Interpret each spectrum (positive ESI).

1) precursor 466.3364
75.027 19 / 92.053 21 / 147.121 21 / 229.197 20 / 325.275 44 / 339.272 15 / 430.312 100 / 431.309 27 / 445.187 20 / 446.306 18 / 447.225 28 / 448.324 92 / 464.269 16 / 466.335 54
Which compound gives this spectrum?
Ion formula probably C27H48NO3S+. A better scan would help confirm this. Confidence 0.89. It comes off at 7.0 min.
Peak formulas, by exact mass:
- m/z 466.335 precursor
- m/z 448.324 C27H46NO2S+ (H2O lost)
- m/z 430.312 C27H44NOS+ (2 H2O lost)
- m/z 339.272 C21H39OS+
- m/z 325.275 C20H37O3+
- m/z 229.197 C14H29S+
- m/z 147.121 C8H19S+
- m/z 92.053 C3H10NS+
- m/z 75.027 C3H7S+
Structure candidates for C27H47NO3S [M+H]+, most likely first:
- CSCCNC(=O)CCC(C)C1CCC2C3CCC4CC(O)CCC4(C)C3CC(O)C12C: 0.11
- CSCCNC(=O)CCC(C)C1CCC2C3C(O)CC4CC(O)CCC4(C)C3CCC12C: 0.08
- none of these: 0.81

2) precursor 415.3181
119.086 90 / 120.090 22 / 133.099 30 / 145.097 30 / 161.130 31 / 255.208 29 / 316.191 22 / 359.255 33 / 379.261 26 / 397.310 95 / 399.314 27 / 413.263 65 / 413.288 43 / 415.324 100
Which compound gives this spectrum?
Mass differences fit H2O to 397.310, C4H8 to 359.255. Small ions: 119.086 C9H11+. It comes off at 7.0 min.

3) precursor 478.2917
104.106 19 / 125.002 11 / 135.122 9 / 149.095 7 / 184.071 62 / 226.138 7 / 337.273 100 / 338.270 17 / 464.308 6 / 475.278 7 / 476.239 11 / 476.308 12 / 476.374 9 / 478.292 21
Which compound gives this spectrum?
Ion formula probably C23H45NO7P+. Likely class: Glycerophospholipids. Confidence 0.84. It comes off at 7.0 min.
Peak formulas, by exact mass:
- m/z 478.292 precursor
- m/z 338.270 C20H36NO3+
- m/z 337.273 C21H37O3+
- m/z 184.071 C5H15NO4P+
- m/z 149.095 C10H13O+
- m/z 104.106 C5H14NO+

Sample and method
Organism or sample type: Mus musculus
Instrument: maXis
Preparation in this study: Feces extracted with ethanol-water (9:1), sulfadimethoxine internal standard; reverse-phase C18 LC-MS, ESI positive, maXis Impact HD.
Time: 5 months
Method: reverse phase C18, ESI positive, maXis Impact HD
Health: FVB, NASH driven HCC
Antibiotics: none
Material: feces
Strain: C57Bl/6
Treatment: high-fat diet
Extract: ethanol-water (9:1)
Data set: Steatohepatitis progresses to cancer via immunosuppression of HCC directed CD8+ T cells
